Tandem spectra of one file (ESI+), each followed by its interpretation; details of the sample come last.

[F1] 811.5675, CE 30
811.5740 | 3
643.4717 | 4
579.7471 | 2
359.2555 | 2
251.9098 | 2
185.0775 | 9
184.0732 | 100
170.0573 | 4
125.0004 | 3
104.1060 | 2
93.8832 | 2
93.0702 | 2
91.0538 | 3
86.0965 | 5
Ion formula probably C45H81NO9P+. tR 6.9 min.

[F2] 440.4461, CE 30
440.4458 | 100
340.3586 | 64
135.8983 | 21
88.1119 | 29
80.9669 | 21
Ion formula probably C28H58NO2+. The spectrum may be mixed. tR 6.9 min.

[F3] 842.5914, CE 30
810.5707 | 1
783.4344 | 1
659.4578 | 1
628.9766 | 1
576.3666 | 2
270.7804 | 1
222.0908 | 1
185.0763 | 2
184.0731 | 100 (C5H15NO4P+)
125.0001 | 2
120.1280 | 1
96.9065 | 1
Likely formula C46H84NO10P ([M+H]+, ion C46H85NO10P+). Class: Glycerophospholipids. Confidence 0.82. tR 6.9 min.

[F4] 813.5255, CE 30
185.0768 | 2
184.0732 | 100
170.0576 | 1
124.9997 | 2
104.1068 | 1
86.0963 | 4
Composition C45H76NNaO8P+; not identified further. Class: Glycerophospholipids. The selected precursor is its M+1 isotope peak. Confidence 0.95. tR 6.9 min.

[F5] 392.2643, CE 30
187.7850 | 4
172.2182 | 4
167.0341 | 10 (C8H7O4+)
150.0265 | 43
149.0233 | 100 (C8H5O3+)
88.1119 | 13 (C5H14N+)
71.0855 | 11 (C5H11+)
57.0699 | 9 (C4H9+)
Ion formula probably C19H38NO7+. Another ion of the same compound would help confirm this. Confidence 0.66. The spectrum may be mixed. tR 6.9 min.

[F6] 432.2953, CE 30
355.2831 | 31 (C21H39O4+ (loss of CH3NO3))
222.1390 | 26 (C17H18+•)
169.8877 | 27
115.0145 | 28
99.0439 | 28 (C5H7O2+)
88.1119 | 100 (C5H14N+)
74.0961 | 29 (C4H12N+)
59.0602 | 37
Ion formula probably C22H42NO7+. A better scan would help confirm this. Confidence 0.71. The spectrum may be mixed. tR 6.9 min.

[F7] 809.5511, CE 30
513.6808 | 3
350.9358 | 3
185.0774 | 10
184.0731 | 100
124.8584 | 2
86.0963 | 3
Ion formula probably C45H79NO9P+. tR 6.9 min.

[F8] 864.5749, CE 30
592.3092 | 2
236.9995 | 2
197.1749 | 2
190.8573 | 2
184.0731 | 100 (C5H15NO4P+)
181.0258 | 2
146.9820 | 4
146.8167 | 2
Likely formula C48H82NO10P ([M+H]+, ion C48H83NO10P+). Confidence 0.75. tR 6.9 min.

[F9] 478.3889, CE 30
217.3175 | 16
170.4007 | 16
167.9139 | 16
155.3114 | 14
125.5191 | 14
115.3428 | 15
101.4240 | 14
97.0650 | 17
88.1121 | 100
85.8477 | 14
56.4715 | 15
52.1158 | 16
Ion formula probably C29H52NO4+. Much of the strong signal is not assigned to this ion. The spectrum may be mixed. tR 6.9 min.

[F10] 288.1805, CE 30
257.8235 | 16
227.2016 | 36
204.2177 | 15
187.7889 | 14
113.1422 | 15
106.0863 | 100 (C4H12NO2+)
88.0756 | 36 (C4H10NO+)
Ion formula probably C14H26NO5+. A better scan would help confirm this. Confidence 0.90. The spectrum may be mixed. tR 6.9 min.

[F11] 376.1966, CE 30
255.1225 | 32 (C13H19O5+)
169.0858 | 44 (C9H13O3+)
124.9622 | 37
99.0440 | 37 (C5H7O2+)
97.0647 | 55 (C6H9O+)
88.1121 | 100
71.0504 | 30
70.0406 | 42
Ion formula probably C17H30NO8+. A better scan would help confirm this. Confidence 0.84. The spectrum may be mixed. tR 6.9 min.

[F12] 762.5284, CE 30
711.3093 | 6
587.5063 | 9
497.9264 | 6
298.1640 | 7 (C15H24NO5+)
184.0730 | 100 (C5H15NO4P+)
172.0754 | 6 (C11H10NO+)
85.1010 | 8 (C6H13+)
Likely the lipid PS 34:1 (C40H76NO10P, [M+H]+). Confidence 0.87. tR 6.9 min.

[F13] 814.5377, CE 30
185.0764 | 1
184.0734 | 100 (C5H15NO4P+)
124.9997 | 2
86.0963 | 4
Ion formula probably C47H77NO8P+. tR 6.9 min.

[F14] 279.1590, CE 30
168.6481 | 5
149.0230 | 100 (C8H5O3+)
136.5141 | 6
126.9315 | 6
70.2436 | 6
52.3624 | 5
Composition C16H23O4+; not identified further. Class: Benzene and substituted derivatives. A better scan would help confirm this. Confidence 0.98. tR 6.9 min.
Ranked candidates for C16H22O4 [M+H]+: Diisobutyl phthalate, CC(C)COC(=O)c1ccccc1C(=O)OCC(C)C, p=0.23; Dibutyl phthalate, CCCCOC(=O)c1ccccc1C(=O)OCCCC, p=0.12; Octyl hydrogen phthalate, CCCCCCCCOC(=O)c1ccccc1C(=O)O, p=0.04; 2-Methyl butyl propyl phthalate, CCCOC(=O)c1ccccc1C(=O)OCC(C)CC, p=0.03; not listed, p=0.58

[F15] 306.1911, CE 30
137.0952 | 100 (C9H13O+)
130.3649 | 99
Composition C14H28NO6+; not identified further. A better scan would help confirm this. Confidence 0.96. tR 6.9 min.

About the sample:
Sample origin: Caenorhabditis elegans
MS platform: Thermo Orbitrap ID-X Tribrid
Material: whole worms (day 1 adults)
Method: positive mode lipidomics, C18
Genotype: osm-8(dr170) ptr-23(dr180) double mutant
Medium: NGM plates with OP50, 51 mM NaCl
Time: day 1 adult
Sample: sample source: C.Elegans tissue
Data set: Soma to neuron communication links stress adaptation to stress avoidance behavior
